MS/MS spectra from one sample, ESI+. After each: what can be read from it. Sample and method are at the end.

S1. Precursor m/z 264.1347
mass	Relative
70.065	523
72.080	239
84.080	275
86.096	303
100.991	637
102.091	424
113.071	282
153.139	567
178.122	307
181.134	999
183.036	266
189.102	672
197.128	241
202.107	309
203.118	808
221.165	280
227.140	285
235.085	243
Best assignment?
[M+Na]+ of C11H19N3O3; a weak lead is CC(C)CC1NC(=O)C(CCC(N)=O)NC1=O or something close to it. Another ion of the same compound would help confirm this. RT 11.4 min.
Peak formulas, by exact mass: 227.140 C11H19N2O3+ loss of NNa | 202.107 C10H15N2NaO+• | 197.128 C10H17N2O2+ loss of CH2NNaO | 189.102 C11H13N2O+ loss of H6NNaO2 | 181.134 C10H17N2O+ loss of CH2NNaO2 | 178.122 C11H16NO+ loss of H3N2NaO2 | 153.139 C9H17N2+ | 113.071 C5H9N2O+ | 102.091 C5H12NO+ | 86.096 C5H12N+ | 84.080 C5H10N+ | 72.080 C4H10N+ | 70.065 C4H8N+

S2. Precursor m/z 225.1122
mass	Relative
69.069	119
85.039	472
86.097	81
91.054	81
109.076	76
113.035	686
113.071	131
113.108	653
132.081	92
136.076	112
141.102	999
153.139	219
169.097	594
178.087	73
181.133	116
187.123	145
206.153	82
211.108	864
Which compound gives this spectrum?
Ion formula C10H18NaO4+; adduct and structure open. Another ion of the same compound would help confirm this. Some main peaks are unassigned, so the spectrum may be mixed. RT 11.3 min.

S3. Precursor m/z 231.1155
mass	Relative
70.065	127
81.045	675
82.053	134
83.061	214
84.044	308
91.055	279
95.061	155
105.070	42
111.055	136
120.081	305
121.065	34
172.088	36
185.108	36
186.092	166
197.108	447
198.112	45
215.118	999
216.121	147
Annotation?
Ion C13H15N2O2+, likely [M+H]+ of C13H14N2O2; structure open. RT 11.5 min.
Peak formulas, by exact mass: 186.092 C12H12NO+ loss of CH3NO | 120.081 C8H10N+ | 111.055 C5H7N2O+ | 105.070 C8H9+ | 95.061 C5H7N2+ | 91.055 C7H7+ | 84.044 C4H6NO+ | 83.061 C4H7N2+ | 81.045 C4H5N2+ | 70.065 C4H8N+

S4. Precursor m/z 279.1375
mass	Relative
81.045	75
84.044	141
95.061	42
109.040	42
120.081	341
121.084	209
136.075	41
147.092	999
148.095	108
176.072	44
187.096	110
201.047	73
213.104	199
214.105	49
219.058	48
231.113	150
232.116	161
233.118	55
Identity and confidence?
Ion formula probably C14H19N2O4+. RT 11.6 min.
Structure candidates for C14H18N2O4 [M+H]+, most likely first: alpha-ribazole, Cc1cc2ncn(C3OC(CO)C(O)C3O)c2cc1C 0.49 | none of these 0.51
Peak formulas, by exact mass: 231.113 C13H15N2O2+ loss of CH4O2 | 213.104 C13H13N2O+ loss of CH6O3 | 187.096 C9H15O4+ loss of C5H4N2 | 176.072 C10H10NO2+ | 147.092 C9H11N2+ | 136.075 C8H10NO+ | 120.081 C8H10N+ | 109.040 C5H5N2O+ | 95.061 C5H7N2+ | 84.044 C4H6NO+ | 81.045 C4H5N2+

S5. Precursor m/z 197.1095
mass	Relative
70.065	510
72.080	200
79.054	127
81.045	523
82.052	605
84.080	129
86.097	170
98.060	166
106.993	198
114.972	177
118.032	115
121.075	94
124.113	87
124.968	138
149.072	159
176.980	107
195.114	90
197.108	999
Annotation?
Ion formula probably C13H13N2+. May be an in-source fragment. RT 11.7 min.
Peak formulas, by exact mass: 197.108 C13H13N2+ precursor | 121.075 C7H9N2+ loss of C6H4 | 81.045 C4H5N2+ | 79.054 C6H7+ | 70.065 C4H8N+

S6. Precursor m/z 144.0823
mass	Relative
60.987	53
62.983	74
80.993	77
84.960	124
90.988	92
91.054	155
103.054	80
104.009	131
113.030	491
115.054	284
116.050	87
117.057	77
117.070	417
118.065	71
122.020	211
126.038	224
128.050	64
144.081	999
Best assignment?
Ion formula probably C10H10N+. RT 12.5 min.

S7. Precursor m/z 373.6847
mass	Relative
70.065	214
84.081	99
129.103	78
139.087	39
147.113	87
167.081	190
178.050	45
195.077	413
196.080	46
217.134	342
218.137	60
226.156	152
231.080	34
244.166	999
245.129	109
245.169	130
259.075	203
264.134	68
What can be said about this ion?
Small ions: 129.103 C6H13N2O+, 84.081 C5H10N+, 70.065 C4H8N+. Possible markers: 70.065 (proline immonium). No formula scored well. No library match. RT 12.1 min.

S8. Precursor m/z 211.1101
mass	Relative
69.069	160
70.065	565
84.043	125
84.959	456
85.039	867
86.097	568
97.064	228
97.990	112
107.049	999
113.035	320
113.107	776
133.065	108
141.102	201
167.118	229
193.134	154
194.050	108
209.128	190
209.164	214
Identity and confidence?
Ion formula probably C10H15N2O3+. RT 11.3 min.
Peak formulas, by exact mass: 167.118 C9H15N2O+ loss of CO2 | 141.102 C7H13N2O+ loss of C3H2O2 | 133.065 C9H9O+ loss of CH6N2O2 | 113.107 C6H13N2+ loss of C4H2O3 | 113.035 C4H5N2O2+ loss of C6H10O | 107.049 C7H7O+ | 97.064 C6H9O+ | 86.097 C5H12N+ | 85.039 C3H5N2O+ | 84.043 C4H6NO+ | 70.065 C4H8N+ | 69.069 C5H9+

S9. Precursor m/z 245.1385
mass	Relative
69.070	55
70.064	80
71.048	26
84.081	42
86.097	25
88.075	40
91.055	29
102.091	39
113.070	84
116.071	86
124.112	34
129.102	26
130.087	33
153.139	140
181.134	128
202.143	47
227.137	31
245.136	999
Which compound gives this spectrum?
Small ions: 153.139 C9H17N2+, 124.112 C8H14N+, 88.075 C4H10NO+, 86.097 C5H12N+, 84.081 C5H10N+, 70.064 C4H8N+, 69.070 C5H9+. Possible markers: 86.097 (leucine or isoleucine immonium), 84.081 (lysine or pipecolate immonium), 70.064 (proline immonium). No formula scored well. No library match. RT 12.4 min.

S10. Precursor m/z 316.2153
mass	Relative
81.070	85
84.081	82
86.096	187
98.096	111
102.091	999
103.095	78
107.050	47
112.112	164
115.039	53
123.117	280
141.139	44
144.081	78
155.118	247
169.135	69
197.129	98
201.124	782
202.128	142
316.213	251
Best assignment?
Ion formula probably C16H30NO5+. The call may need more than this one scan. RT 12.6 min.
Structure candidates for C16H29NO5 [M+H]+, most likely first: COC(=O)CCC(=O)OCCN1C(C)(C)CC(O)CC1(C)C 0.15 | C=C(CC(=O)OC)OOCCN1C(C)(C)CC(O)CC1(C)C 0.07 | COC(=O)CCC(=O)OCCN1C(C)(C)CCC(O)C1(C)C 0.03 | none of these 0.75
Peak formulas, by exact mass: 316.213 C16H30NO5+ precursor | 144.081 C10H10N+ | 123.117 C9H15+ | 115.039 C5H7O3+ | 112.112 C7H14N+ | 107.050 C7H7O+ | 102.091 C5H12NO+ | 98.096 C6H12N+ | 86.096 C5H12N+ | 84.081 C5H10N+ | 81.070 C6H9+

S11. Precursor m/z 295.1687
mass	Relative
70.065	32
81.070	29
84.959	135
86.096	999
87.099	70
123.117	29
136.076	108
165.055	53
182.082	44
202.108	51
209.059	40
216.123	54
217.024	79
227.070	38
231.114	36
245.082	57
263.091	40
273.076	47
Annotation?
[M+H]+ of C15H22N2O4; a weak lead is H-Leu-Tyr-OH, CC(C)CC(N)C(=O)NC(Cc1ccc(O)cc1)C(=O)O or something close to it. Likely class: Carboxylic acids and derivatives. RT 12.1 min.
Structure candidates for C15H22N2O4 [M+H]+, most likely first: H-Leu-Tyr-OH, CC(C)CC(N)C(=O)NC(Cc1ccc(O)cc1)C(=O)O 0.60 | Ile-Tyr, CCC(C)C(N)C(=O)NC(Cc1ccc(O)cc1)C(=O)O 0.11 | none of these 0.29
Peak formulas, by exact mass: 216.123 C10H18NO4+ loss of C5H5N | 202.108 C9H16NO4+ loss of C6H7N | 182.082 C9H12NO3+ | 165.055 C9H9O3+ | 136.076 C8H10NO+ | 86.096 C5H12N+

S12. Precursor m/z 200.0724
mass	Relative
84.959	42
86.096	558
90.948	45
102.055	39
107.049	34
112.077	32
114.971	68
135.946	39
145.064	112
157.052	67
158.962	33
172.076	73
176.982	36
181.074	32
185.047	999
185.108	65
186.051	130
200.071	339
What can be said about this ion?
Ion C12H10NO2+, likely [M+H]+ of C12H9NO2; structure open. RT 12.8 min.
Structure candidates for C12H9NO2 [M+H]+, most likely first: Dictamnine, COc1c2ccccc2nc2occc12 0.11 | none of these 0.89
Peak formulas, by exact mass: 200.071 C12H10NO2+ precursor | 185.047 C11H7NO2+• | 172.076 C11H10NO+ loss of CO | 145.064 C10H9O+ loss of C2HNO

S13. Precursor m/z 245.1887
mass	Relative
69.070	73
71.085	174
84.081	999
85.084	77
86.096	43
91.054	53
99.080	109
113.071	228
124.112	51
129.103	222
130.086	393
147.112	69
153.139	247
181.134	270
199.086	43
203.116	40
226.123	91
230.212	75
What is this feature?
[M+H]+ of C12H24N2O3; best candidate, uncertain: 6-amino-2-(hexanoylamino)hexanoic acid, CCCCCC(=O)NC(CCCCN)C(=O)O. RT 12.3 min.
Structure candidates for C12H24N2O3 [M+H]+, most likely first: 6-amino-2-(hexanoylamino)hexanoic acid, CCCCCC(=O)NC(CCCCN)C(=O)O 0.50 | 2-amino-6-(hexanoylamino)hexanoic acid, CCCCCC(=O)NCCCCC(N)C(=O)O 0.04 | none of these 0.46
Peak formulas, by exact mass: 181.134 C10H17N2O+ loss of C2H8O2 | 153.139 C9H17N2+ loss of C3H8O3 | 147.112 C6H15N2O2+ loss of C6H10O | 130.086 C6H12NO2+ | 129.103 C6H13N2O+ | 124.112 C8H14N+ | 113.071 C5H9N2O+ | 99.080 C6H11O+ | 91.054 C7H7+ | 86.096 C5H12N+ | 84.081 C5H10N+ | 71.085 C5H11+ | 69.070 C5H9+

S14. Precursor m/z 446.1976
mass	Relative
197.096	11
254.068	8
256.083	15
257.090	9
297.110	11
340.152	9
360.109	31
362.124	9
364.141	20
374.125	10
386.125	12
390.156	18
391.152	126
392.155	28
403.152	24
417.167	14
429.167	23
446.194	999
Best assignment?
Precursor loses NH3 to 429.167. Candidate ion formulas, none certain: C22H28N3O7+, score 0.56. If right, neutral C22H27N3O7, [M+H]+. Assuming C22H28N3O7+: assigned ions: 429.167 C22H25N2O7+, 417.167 C21H25N2O7+, 403.152 C20H23N2O7+, 391.152 C19H23N2O7+, 390.156 C20H24NO7+, 386.125 C20H20NO7+, 374.125 C19H20NO7+, 364.141 C18H22NO7+, 362.124 C18H20NO7+, 360.109 C18H18NO7+, 340.152 C15H22N3O6+, 297.110 C13H17N2O6+, 256.083 C11H14NO6+, 254.068 C11H12NO6+, 197.096 C14H13O+. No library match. RT 12.8 min.

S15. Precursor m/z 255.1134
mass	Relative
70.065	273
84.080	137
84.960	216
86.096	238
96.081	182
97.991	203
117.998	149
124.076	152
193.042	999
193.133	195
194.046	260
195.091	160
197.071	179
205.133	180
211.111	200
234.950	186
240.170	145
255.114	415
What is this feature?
Precursor loses C2H4O2 to 195.091. Small ions: 96.081 C6H10N+, 86.096 C5H12N+, 84.080 C5H10N+, 70.065 C4H8N+. Possible markers: 86.096 (leucine or isoleucine immonium), 70.065 (proline immonium). No formula scored well. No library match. RT 11.8 min.

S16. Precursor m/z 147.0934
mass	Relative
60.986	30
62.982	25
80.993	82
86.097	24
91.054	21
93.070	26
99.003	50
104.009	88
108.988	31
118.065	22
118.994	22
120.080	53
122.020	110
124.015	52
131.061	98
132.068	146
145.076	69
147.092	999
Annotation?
Ion formula C9H11N2+; adduct and structure open. May be an in-source fragment. RT 12.0 min.

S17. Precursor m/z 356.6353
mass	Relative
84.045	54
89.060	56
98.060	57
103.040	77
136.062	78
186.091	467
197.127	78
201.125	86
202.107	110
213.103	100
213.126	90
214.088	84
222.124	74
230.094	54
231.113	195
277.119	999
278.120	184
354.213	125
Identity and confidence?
Small ions: 103.040 C4H7O3+, 89.060 C4H9O2+, 84.045 C4H6NO+. No formula scored well. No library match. RT 12.2 min.

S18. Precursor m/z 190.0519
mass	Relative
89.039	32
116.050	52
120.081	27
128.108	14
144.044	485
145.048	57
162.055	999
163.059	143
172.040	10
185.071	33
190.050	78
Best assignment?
[M+H]+ of C10H7NO3, probably Kynurenic acid, O=C(O)c1cc(=O)c2ccccc2[nH]1. RT 12.5 min.
Structure candidates for C10H7NO3 [M+H]+, most likely first: Kynurenic acid, O=C(O)c1cc(=O)c2ccccc2[nH]1 0.79 | 8-hydroxy-2-quinolinecarboxylic acid, O=C(O)c1ccc2cccc(O)c2n1 0.05 | none of these 0.16
Peak formulas, by exact mass: 190.050 C10H8NO3+ precursor | 162.055 C9H8NO2+ loss of CO | 144.044 C9H6NO+ loss of CH2O2 | 116.050 C8H6N+ loss of C2H2O3

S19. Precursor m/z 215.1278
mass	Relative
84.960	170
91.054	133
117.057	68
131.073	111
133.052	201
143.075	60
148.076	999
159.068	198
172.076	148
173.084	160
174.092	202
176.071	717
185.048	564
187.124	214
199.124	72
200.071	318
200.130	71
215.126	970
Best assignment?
No formula scored well. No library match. RT 12.6 min.

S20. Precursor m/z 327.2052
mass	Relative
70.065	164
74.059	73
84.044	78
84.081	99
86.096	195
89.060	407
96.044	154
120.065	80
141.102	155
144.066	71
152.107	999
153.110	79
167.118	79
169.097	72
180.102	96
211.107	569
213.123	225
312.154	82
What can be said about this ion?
Small ions: 144.066 C6H10NO3+, 120.065 C4H10NO3+, 89.060 C4H9O2+, 86.096 C5H12N+, 84.081 C5H10N+, 74.059 C3H8NO+, 70.065 C4H8N+. Possible markers: 89.060 (polyethylene glycol unit), 86.096 (leucine or isoleucine immonium), 70.065 (proline immonium). Candidate ion formulas, none certain: C15H27N4O4+, score 0.21. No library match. RT 11.8 min.

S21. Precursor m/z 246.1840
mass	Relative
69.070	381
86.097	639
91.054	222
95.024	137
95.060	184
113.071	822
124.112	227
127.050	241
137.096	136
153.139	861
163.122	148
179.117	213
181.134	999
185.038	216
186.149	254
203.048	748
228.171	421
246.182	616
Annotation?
Precursor loses H2O to 228.171. Candidate ion formulas, none certain: C11H24N3O3+, score 0.84. If right, neutral C11H23N3O3, [M+H]+. Assuming C11H24N3O3+: assigned ions: 228.171 C11H22N3O2+, 186.149 C10H20NO2+, 181.134 C10H17N2O+, 179.117 C10H15N2O+, 163.122 C10H15N2+, 153.139 C9H17N2+, 137.096 C9H13O+, 127.050 C5H7N2O2+, 124.112 C8H14N+, 113.071 C5H9N2O+, 95.060 C5H7N2+, 95.024 C4H3N2O+, 91.054 C7H7+, 86.097 C5H12N+, 69.070 C5H9+. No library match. RT 12.1 min.

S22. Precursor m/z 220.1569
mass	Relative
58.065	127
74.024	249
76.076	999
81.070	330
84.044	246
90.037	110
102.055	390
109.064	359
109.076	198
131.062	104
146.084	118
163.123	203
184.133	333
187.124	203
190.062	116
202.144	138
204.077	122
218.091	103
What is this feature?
Ion C10H22NO4+, likely [M+H]+ of C10H21NO4; structure open. RT 11.4 min.
Peak formulas, by exact mass: 202.144 C10H20NO3+ loss of H2O | 184.133 C10H18NO2+ loss of 2 H2O | 109.064 C7H9O+ | 102.055 C4H8NO2+ | 84.044 C4H6NO+ | 81.070 C6H9+ | 76.076 C3H10NO+ | 74.024 C2H4NO2+ | 58.065 C3H8N+

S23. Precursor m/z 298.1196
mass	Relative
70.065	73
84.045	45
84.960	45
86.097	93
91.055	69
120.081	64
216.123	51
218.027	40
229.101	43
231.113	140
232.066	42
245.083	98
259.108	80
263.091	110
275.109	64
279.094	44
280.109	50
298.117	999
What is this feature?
Ion formula C14H17N3NaO3+; adduct and structure open. Another ion of the same compound would help confirm this. RT 11.5 min.

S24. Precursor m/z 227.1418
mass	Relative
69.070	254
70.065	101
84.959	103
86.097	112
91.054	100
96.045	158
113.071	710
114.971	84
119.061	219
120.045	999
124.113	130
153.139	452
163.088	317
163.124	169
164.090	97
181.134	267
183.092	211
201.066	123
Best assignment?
Ion C11H19N2O3+, likely [M+H]+ of C11H18N2O3; structure open. RT 11.6 min.
Peak formulas, by exact mass: 181.134 C10H17N2O+ loss of CH2O2 | 163.124 C10H15N2+ loss of CH2O2 + H2O | 163.088 C9H11N2O+ loss of C2H8O2 | 153.139 C9H17N2+ loss of C2H2O3 | 124.113 C8H14N+ | 120.045 C7H6NO+ | 119.061 C7H7N2+ | 113.071 C5H9N2O+ | 96.045 C5H6NO+ | 91.054 C7H7+ | 86.097 C5H12N+ | 70.065 C4H8N+ | 69.070 C5H9+

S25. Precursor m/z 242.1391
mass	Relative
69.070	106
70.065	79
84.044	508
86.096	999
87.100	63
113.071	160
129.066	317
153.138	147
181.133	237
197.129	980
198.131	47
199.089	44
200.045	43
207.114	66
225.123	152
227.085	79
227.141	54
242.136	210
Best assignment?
Ion formula C10H21NNaO4+; adduct and structure open. Another ion of the same compound would help confirm this. Some main peaks are unassigned, so the spectrum may be mixed. RT 11.4 min.

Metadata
Sample origin: Nocardia
Instrument: maXis
Preparation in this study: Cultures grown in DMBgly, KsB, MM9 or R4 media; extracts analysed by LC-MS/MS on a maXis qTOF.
Run details: strain: IFM0406; medium: MM9
Study: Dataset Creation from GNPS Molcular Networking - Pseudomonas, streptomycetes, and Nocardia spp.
